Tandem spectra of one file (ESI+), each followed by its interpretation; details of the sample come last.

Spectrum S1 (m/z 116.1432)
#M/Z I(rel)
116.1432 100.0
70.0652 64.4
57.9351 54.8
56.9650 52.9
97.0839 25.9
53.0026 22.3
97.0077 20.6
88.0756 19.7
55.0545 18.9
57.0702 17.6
Neutral losses: C3H9N to 57.0702. By mass alone: 57.0702 C4H9+. No formula scored well. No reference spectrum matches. Retention time: 508 s.

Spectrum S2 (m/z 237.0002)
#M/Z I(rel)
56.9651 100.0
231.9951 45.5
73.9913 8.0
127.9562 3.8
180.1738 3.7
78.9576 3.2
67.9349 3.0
Probably not a sample metabolite as such: calcium adduct ion, CaC8H9N2O2S+. Estimated probability 0.56. Retention time: 508 s.

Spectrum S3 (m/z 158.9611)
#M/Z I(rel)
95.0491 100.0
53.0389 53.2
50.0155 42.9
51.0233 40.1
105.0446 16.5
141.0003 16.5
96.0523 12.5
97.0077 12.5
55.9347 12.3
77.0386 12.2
No formula scored well. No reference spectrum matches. Retention time: 509 s.

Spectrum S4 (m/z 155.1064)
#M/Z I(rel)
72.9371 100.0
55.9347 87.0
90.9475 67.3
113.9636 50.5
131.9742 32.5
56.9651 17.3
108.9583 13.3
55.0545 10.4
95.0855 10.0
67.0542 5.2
Best ion formula, uncertain: C9H15O2+. Much of the strong signal is not assigned to this ion. Retention time: 509 s.

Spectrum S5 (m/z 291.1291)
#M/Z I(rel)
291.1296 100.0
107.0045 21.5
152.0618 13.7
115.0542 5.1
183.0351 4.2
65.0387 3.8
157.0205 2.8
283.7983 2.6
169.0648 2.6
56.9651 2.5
[M]+ of C20H20P; best candidate, uncertain: Ethyltriphenylphosphonium, CC[P+](c1ccccc1)(c1ccccc1)c1ccccc1. Retention time: 511 s.

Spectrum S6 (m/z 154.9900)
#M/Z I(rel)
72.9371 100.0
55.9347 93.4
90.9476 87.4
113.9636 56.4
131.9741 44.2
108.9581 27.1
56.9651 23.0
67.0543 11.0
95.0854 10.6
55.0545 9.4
Likely inorganic or metal-containing ion. Estimated probability 0.80. Retention time: 511 s.

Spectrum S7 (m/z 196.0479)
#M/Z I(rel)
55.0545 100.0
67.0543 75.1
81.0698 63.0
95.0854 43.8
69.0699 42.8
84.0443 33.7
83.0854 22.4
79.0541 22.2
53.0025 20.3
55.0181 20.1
By mass alone: 84.0443 C4H6NO+, 55.0181 C3H3O+. No formula scored well. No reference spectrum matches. Retention time: 511 s.

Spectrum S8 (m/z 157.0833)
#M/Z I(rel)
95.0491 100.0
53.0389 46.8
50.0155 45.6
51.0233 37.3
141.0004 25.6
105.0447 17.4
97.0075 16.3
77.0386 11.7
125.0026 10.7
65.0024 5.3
Best ion formula, uncertain: C6H14NaO3+. This spectrum alone may not be enough to confirm it. Retention time: 512 s.

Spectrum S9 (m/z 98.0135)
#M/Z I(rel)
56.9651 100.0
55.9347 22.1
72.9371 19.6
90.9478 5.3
Likely inorganic or metal-containing ion. Estimated probability 0.80. Retention time: 513 s.

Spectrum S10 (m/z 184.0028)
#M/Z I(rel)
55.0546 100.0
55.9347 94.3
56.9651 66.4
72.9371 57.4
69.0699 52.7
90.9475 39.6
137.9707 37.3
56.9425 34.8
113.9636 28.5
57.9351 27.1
Likely inorganic or metal-containing ion. Estimated probability 0.80. Retention time: 514 s.

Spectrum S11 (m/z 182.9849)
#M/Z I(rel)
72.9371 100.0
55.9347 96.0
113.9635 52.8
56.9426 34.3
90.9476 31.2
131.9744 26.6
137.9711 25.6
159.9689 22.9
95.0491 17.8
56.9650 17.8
Likely inorganic or metal-containing ion. Estimated probability 0.80. Retention time: 515 s.

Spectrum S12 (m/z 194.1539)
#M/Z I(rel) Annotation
194.1539 100.0 precursor
67.0543 10.0 C5H7+
70.0653 9.6 C4H8N+
51.0233 7.9 C4H3+
107.0492 7.9 C7H7O+ (loss of C5H13N)
81.0698 7.8 C6H9+
93.0696 7.5 C7H9+
95.0494 7.2 C6H7O+ (loss of C6H13N)
55.0545 7.1 C4H7+
79.0542 6.3 C6H7+
Best ion formula, uncertain: C12H20NO+. Estimated probability 0.75. Retention time: 515 s.

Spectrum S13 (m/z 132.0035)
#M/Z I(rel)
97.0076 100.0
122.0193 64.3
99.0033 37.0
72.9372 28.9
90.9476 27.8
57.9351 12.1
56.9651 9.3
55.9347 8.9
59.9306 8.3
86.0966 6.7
Likely inorganic or metal-containing ion. A better scan would help confirm this. Estimated probability 0.78. Retention time: 516 s.

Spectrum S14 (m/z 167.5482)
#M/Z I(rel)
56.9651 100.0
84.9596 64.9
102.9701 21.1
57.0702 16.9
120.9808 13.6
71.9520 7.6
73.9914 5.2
Likely inorganic or metal-containing ion. Estimated probability 0.80. Retention time: 516 s.

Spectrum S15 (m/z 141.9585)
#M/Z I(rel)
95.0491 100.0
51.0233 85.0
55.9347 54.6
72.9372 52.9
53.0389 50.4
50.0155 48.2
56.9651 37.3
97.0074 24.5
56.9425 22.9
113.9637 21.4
Probably not a sample metabolite as such: iron adduct ion, FeC3H4NO2+. Estimated probability 0.97. Retention time: 516 s.

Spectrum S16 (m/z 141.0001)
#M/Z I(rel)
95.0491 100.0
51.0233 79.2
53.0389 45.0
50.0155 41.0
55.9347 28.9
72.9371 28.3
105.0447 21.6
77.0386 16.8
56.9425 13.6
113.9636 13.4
Ion formula C6H5O2S+; adduct and structure open. Possibly formed in the source. Much of the strong signal is not assigned to this ion. Retention time: 517 s.

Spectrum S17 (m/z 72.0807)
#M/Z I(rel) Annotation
55.0545 100.0 C4H7+ (loss of NH3)
60.9579 30.6
72.0807 11.0 precursor
61.7706 5.5
69.6040 4.9
53.0025 4.9
62.8811 4.9
54.0036 4.7
Ion formula C4H10N+; adduct and structure open. Estimated probability 1.00. Retention time: 517 s.

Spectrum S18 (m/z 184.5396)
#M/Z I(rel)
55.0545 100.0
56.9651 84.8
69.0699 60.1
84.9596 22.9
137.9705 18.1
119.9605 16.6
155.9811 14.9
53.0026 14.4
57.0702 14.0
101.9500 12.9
No formula scored well. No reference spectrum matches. Retention time: 518 s.

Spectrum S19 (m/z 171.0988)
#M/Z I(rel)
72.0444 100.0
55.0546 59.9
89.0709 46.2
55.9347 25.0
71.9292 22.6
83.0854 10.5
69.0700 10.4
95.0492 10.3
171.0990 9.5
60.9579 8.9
By mass alone: 95.0492 C6H7O+. No formula scored well. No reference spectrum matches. Retention time: 519 s.

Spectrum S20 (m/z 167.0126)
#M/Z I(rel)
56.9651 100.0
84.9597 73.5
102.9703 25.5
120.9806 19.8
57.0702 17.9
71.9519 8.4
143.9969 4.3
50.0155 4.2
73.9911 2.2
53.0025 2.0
Likely inorganic or metal-containing ion. Estimated probability 0.80. Retention time: 520 s.

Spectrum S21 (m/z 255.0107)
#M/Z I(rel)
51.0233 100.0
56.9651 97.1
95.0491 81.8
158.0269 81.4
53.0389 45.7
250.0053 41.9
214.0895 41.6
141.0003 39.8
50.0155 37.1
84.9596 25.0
By mass alone: 53.0389 C4H5+, 51.0233 C4H3+. No formula scored well. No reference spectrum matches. Retention time: 521 s.

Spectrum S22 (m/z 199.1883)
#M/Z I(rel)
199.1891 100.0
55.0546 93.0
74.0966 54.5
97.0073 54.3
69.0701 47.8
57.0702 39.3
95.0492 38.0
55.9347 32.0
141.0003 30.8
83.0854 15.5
C12H24NO+; most likely C12H23NO as [M+H]+. No structure assigned. The selected precursor is its M+1 isotope peak. Estimated probability 0.92. Retention time: 522 s.

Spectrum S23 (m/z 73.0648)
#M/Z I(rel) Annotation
55.0546 100.0 C4H7+ (loss of H2O)
73.0648 21.9 precursor
60.9579 16.9
53.0389 6.0
58.9979 4.8
54.3302 4.0
62.9092 3.9
58.9683 3.6
62.7419 3.5
C4H9O+; most likely C4H8O as [M+H]+. No structure assigned. Class: Organooxygen compounds. Estimated probability 0.96. Retention time: 522 s.
Ranked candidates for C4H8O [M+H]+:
31% 2-methylpropanal, CC(C)C=O
10% Butanone, CCC(C)=O
8% 3-Buten-1-ol, C=CCCO
6% Cyclobutanol, OC1CCC1
45% other

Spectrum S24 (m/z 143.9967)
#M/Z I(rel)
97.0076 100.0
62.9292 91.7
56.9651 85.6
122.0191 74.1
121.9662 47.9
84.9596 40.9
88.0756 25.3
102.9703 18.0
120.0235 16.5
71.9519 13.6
Likely inorganic or metal-containing ion. A better scan would help confirm this. Estimated probability 0.78. Retention time: 522 s.

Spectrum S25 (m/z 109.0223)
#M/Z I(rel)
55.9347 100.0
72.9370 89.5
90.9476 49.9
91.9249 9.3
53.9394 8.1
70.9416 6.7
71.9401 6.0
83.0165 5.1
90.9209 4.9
Likely inorganic or metal-containing ion. Estimated probability 0.80. Retention time: 522 s.

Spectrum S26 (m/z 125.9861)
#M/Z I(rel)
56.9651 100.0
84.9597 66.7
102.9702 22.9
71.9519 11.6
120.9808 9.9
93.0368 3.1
Likely inorganic or metal-containing ion. Estimated probability 0.80. Retention time: 523 s.

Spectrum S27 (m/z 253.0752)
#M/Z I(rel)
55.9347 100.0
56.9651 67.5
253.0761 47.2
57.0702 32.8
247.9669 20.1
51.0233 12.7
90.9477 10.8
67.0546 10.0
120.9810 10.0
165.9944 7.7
By mass alone: 67.0546 C5H7+, 57.0702 C4H9+, 51.0233 C4H3+. No formula scored well. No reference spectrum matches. Retention time: 524 s.

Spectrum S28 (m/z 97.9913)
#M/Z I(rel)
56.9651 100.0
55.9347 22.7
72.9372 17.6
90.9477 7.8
Likely inorganic or metal-containing ion. Estimated probability 0.80. Retention time: 525 s.

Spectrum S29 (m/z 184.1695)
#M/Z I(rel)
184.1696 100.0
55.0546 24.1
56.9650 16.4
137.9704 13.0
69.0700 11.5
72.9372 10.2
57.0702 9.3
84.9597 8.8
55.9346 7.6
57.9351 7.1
Best ion formula, uncertain: C11H22NO+. Retention time: 525 s.

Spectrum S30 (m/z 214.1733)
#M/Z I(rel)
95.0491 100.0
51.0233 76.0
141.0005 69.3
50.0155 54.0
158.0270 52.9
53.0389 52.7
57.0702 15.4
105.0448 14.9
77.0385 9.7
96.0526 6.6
No formula scored well. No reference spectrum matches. Retention time: 525 s.

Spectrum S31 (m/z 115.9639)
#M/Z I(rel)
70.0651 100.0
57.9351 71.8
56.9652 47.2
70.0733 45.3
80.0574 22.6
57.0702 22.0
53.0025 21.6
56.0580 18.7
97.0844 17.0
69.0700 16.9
Probably not a sample metabolite as such: nickel adduct ion, NiC2H4NO+. Estimated probability 0.51. Retention time: 525 s.

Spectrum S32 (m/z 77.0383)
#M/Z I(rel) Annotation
51.0233 100.0 C4H3+ (loss of C2H2)
50.0155 44.2 C4H2+•
55.9346 19.1
77.0385 13.6 precursor
72.9371 11.0
53.0389 10.9
53.0026 3.7
56.9654 2.1
[M+H-H2O]+ of C6H6O; best candidate, uncertain: Phenol, Oc1ccccc1. Estimated probability 0.68. Retention time: 526 s.
Ranked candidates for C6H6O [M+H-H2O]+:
68% Phenol, Oc1ccccc1
32% other

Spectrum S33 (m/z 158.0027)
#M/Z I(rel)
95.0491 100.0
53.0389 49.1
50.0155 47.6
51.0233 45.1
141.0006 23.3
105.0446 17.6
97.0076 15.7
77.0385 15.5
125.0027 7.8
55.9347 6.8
By mass alone: 51.0233 C4H3+. No formula scored well. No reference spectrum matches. Retention time: 526 s.

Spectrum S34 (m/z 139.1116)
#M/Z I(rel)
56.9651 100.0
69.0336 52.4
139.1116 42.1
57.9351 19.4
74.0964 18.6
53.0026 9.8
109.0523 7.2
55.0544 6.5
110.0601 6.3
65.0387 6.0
Ion formula C9H15O+; adduct and structure open. Much of the strong signal is not assigned to this ion. Retention time: 527 s.

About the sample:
Organism: Homo sapiens
Instrument: Q Exactive
Clinical group: first episode psychosis
Material: plasma
Dataset: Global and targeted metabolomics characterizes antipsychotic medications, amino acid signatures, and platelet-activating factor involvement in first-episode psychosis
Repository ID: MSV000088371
